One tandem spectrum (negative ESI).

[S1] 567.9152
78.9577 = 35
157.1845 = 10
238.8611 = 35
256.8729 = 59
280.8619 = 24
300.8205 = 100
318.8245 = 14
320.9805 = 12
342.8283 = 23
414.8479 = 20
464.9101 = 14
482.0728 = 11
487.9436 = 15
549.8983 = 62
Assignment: Reads as inorganic or metal-containing ion. (p = 0.80).

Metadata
Organism listed for the study: Rattus norvegicus
MS platform: Thermo Q Exactive HF-X Orbitrap
Sample: method: negative ion mode, reversed phase HSS T3; chromatography: Reversed phase; ACQUITY UPLC HSS T3 (100 x 2.1mm,1.8um); material: Rat H9C2 cell line
Study: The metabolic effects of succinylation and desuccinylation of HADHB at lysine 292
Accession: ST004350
